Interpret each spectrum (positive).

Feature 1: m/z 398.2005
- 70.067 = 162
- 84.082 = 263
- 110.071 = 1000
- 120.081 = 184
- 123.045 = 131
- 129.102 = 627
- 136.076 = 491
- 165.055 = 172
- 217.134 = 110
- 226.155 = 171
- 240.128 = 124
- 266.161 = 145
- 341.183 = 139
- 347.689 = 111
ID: Fragments with one fitting formula: 136.076 C8H10NO+. Often a marker: 136.076 (tyrosine immonium); isomers are possible. No confident formula. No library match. Observed at 2.6 min.

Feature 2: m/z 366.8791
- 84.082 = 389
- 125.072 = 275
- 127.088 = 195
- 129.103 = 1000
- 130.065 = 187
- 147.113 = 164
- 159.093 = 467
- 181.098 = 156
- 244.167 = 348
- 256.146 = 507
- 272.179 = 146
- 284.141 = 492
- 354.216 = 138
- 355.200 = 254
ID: Fragments with one fitting formula: 130.065 C9H8N+. Often a marker: 130.065 (indole methylene); isomers are possible. No confident formula. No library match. Observed at 3.0 min.

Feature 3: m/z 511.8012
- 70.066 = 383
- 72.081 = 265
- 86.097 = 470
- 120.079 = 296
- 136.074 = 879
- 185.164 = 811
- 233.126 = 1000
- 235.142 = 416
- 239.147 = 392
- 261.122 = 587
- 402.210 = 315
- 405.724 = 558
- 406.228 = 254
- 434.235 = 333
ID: Fragments with one fitting formula: 72.081 C4H10N+, 70.066 C4H8N+. Often a marker: 70.066 (proline immonium); isomers are possible. No confident formula. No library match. Observed at 3.8 min.

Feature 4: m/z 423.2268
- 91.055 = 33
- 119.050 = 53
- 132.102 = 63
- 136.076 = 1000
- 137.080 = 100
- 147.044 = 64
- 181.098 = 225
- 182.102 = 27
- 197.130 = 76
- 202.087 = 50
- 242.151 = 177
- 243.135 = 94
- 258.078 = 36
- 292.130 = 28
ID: Fragments with one fitting formula: 136.076 C8H10NO+, 132.102 C6H14NO2+. Often a marker: 136.076 (tyrosine immonium); isomers are possible. No confident formula. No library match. Observed at 2.9 min.

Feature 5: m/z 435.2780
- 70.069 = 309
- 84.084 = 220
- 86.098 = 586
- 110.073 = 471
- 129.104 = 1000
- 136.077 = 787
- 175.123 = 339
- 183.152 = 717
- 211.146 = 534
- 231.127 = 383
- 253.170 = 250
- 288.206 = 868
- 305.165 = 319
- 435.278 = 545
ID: No confident formula. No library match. Observed at 3.5 min.

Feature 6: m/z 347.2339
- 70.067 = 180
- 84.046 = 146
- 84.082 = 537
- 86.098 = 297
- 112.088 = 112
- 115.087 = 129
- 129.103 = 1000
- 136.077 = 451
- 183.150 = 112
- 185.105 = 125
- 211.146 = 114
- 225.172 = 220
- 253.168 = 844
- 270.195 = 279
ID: Fragments with one fitting formula: 115.087 C5H11N2O+. No confident formula. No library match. Observed at 3.0 min.

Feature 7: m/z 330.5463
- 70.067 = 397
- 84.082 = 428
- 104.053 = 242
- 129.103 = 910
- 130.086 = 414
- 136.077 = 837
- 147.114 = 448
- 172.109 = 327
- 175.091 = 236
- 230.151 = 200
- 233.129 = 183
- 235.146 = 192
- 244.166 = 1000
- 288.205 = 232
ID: Fragments with one fitting formula: 130.086 C6H12NO2+. No confident formula. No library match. Observed at 3.0 min.

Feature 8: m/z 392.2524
- 86.096 = 165 C5H12N+
- 103.054 = 29
- 120.080 = 1000
- 121.083 = 94
- 233.163 = 183 C14H21N2O+
- 234.166 = 24
- 245.184 = 54 C12H25N2O3+
ID: Tentatively Phe-Leu-Ile, CCC(C)C(NC(=O)C(CC(C)C)NC(=O)C(N)Cc1ccccc1)C(=O)O or a related isomer (C21H33N3O4, [M+H]+). Class: Polypeptides. (p = 0.53). Observed at 3.8 min.

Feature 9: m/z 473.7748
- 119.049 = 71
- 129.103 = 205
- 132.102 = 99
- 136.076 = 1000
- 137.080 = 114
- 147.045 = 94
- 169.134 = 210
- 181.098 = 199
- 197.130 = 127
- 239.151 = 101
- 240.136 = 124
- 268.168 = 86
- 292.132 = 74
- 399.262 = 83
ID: Fragments with one fitting formula: 136.076 C8H10NO+, 132.102 C6H14NO2+. Often a marker: 136.076 (tyrosine immonium); isomers are possible. No confident formula. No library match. Observed at 2.9 min.

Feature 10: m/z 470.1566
- 162.089 = 78
- 182.026 = 1000 C8H8NO2S+
- 183.029 = 100
- 184.021 = 76 C11H6NS+
- 192.100 = 210
- 220.077 = 512
- 221.079 = 86
- 222.093 = 83 C12H16NOS+
- 238.088 = 818 C12H16NO2S+
- 239.090 = 130
- 304.097 = 113 C19H14NO3+
- 323.103 = 570
- 324.108 = 135
- 395.124 = 201
ID: Ion formula probably C20H28N3O8S+. This scan alone may not settle the call. (p = 0.74). Observed at 3.8 min.

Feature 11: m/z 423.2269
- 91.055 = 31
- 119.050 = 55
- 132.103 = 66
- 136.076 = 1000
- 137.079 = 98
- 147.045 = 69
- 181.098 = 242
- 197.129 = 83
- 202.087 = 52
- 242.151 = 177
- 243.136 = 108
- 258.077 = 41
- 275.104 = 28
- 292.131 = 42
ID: Fragments with one fitting formula: 136.076 C8H10NO+, 132.103 C6H14NO2+. Often a marker: 136.076 (tyrosine immonium); isomers are possible. No confident formula. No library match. Observed at 2.9 min.

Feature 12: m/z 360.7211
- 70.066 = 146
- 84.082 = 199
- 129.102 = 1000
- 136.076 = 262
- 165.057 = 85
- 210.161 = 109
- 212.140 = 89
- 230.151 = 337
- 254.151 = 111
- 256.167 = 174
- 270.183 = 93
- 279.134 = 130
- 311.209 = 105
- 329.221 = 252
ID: Fragments with one fitting formula: 136.076 C8H10NO+. Often a marker: 136.076 (tyrosine immonium); isomers are possible. No confident formula. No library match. Observed at 3.0 min.

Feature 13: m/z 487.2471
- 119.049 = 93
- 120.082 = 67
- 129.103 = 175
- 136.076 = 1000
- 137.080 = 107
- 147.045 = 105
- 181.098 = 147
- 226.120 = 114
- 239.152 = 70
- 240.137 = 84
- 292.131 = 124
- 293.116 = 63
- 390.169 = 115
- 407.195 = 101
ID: Fragments with one fitting formula: 136.076 C8H10NO+. Often a marker: 136.076 (tyrosine immonium); isomers are possible. No confident formula. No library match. Observed at 3.0 min.

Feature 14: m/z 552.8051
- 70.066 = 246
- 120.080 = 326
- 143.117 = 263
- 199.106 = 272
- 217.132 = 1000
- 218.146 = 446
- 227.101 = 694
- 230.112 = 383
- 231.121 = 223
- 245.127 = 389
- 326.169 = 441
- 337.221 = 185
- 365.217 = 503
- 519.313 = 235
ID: Fragments with one fitting formula: 70.066 C4H8N+. Often a marker: 70.066 (proline immonium); isomers are possible. No confident formula. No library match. Observed at 3.8 min.

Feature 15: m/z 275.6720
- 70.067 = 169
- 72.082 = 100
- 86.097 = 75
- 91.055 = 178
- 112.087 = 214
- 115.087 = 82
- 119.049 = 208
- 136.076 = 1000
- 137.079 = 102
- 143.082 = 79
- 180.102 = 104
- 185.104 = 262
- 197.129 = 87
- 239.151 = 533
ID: No confident formula. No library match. Observed at 2.7 min.

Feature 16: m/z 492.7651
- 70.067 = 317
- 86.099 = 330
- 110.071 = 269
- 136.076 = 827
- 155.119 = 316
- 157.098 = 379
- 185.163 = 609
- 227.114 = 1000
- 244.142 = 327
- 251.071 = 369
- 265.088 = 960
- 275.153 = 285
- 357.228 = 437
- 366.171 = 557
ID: No confident formula. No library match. Observed at 2.9 min.

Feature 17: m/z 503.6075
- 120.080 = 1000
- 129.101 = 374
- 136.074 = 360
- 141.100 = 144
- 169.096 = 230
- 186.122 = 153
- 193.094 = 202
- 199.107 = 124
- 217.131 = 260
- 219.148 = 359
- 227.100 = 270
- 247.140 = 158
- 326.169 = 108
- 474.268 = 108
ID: No confident formula. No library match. Observed at 3.8 min.

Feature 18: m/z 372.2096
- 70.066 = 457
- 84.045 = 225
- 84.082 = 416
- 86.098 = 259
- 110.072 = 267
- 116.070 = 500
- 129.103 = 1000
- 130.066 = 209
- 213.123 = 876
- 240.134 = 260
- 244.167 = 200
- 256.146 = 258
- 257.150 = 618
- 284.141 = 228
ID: Fragments with one fitting formula: 116.070 C5H10NO2+. No confident formula. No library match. Observed at 2.7 min.

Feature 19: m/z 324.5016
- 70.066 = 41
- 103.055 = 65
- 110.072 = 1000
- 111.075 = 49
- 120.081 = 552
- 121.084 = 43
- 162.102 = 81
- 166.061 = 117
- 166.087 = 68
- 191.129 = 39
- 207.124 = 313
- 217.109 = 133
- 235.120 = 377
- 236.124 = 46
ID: Fragments with one fitting formula: 103.055 C8H7+. No confident formula. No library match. Observed at 2.8 min.

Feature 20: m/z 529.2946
- 84.045 = 165 C4H6NO+
- 86.097 = 148 C5H12N+
- 120.081 = 953
- 129.102 = 569
- 136.076 = 1000 C8H10NO+
- 165.054 = 422 C9H9O3+
- 182.081 = 510 C9H12NO3+
- 183.149 = 347 C10H19N2O+
- 207.113 = 195 C11H15N2O2+
- 244.130 = 239
- 247.109 = 216 C13H15N2O3+
- 292.130 = 267 C16H20O5+•
- 293.115 = 230 C11H21N2O5S+
- 444.251 = 175 C23H40O6S+•
ID: Ion formula probably C26H45N2O7S+. This spectrum alone may not be enough to confirm it. (p = 0.69). Observed at 3.6 min.

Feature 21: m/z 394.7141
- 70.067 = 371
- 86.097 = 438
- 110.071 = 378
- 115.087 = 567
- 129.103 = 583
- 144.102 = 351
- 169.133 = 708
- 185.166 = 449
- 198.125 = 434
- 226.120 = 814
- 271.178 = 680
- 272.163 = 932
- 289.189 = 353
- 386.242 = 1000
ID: Fragments with one fitting formula: 169.133 C9H17N2O+, 144.102 C7H14NO2+, 115.087 C5H11N2O+. No confident formula. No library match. Observed at 2.9 min.

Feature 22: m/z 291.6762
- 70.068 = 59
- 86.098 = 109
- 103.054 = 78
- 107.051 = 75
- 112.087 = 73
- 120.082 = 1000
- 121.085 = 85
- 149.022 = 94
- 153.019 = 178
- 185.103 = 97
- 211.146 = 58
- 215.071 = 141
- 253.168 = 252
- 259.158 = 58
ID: No confident formula. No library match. Observed at 3.6 min.

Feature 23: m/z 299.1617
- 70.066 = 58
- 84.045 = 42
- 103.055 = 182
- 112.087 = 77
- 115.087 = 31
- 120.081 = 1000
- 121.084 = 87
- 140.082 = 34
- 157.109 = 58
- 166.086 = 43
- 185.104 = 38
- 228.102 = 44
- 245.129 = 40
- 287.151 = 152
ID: Fragments with one fitting formula: 103.055 C8H7+. No confident formula. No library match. Observed at 2.7 min.

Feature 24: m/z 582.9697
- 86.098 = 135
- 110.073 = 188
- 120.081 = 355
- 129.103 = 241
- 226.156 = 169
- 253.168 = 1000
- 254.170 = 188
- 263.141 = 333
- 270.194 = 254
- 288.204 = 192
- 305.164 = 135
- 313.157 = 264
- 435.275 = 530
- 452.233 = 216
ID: No confident formula. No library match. Observed at 3.6 min.

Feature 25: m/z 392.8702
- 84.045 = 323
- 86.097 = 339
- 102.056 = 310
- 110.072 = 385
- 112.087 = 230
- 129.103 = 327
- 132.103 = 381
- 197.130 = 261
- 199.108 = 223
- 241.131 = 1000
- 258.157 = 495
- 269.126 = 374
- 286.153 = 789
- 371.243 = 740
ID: Fragments with one fitting formula: 132.103 C6H14NO2+. No confident formula. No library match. Observed at 2.9 min.

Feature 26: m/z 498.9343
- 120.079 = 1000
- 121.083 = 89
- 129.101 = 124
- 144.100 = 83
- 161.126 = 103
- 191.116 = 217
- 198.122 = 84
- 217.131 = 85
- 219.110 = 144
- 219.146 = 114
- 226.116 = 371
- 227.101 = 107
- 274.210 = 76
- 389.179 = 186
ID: No confident formula. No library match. Observed at 3.8 min.

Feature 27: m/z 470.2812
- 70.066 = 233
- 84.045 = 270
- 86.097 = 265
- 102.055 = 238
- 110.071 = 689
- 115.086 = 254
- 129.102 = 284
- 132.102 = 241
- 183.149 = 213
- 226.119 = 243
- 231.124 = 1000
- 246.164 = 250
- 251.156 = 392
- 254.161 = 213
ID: Fragments with one fitting formula: 115.086 C5H11N2O+, 102.055 C4H8NO2+, 86.097 C5H12N+. Often a marker: 86.097 (leucine or isoleucine immonium); isomers are possible. No confident formula. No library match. Observed at 2.8 min.

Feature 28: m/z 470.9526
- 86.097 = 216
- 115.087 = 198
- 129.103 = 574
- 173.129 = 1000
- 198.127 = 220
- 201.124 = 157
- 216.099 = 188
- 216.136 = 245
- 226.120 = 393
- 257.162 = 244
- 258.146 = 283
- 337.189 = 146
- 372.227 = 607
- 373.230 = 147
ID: Fragments with one fitting formula: 115.087 C5H11N2O+. No confident formula. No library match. Observed at 2.9 min.

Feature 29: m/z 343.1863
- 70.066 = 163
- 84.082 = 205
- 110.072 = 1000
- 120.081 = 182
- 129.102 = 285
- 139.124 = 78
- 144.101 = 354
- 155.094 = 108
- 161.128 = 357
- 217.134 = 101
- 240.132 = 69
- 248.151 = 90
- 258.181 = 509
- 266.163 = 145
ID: Candidate ion formulas, none certain: C16H27N2O6+, score 0.37. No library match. Observed at 2.7 min.

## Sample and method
Species: Mus musculus
Acquired on: impact
Preparation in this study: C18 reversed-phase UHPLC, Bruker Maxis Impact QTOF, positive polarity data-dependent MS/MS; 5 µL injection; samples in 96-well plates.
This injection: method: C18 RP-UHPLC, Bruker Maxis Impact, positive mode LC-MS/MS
Tags: GNPS, Metabolomics, mus musculus
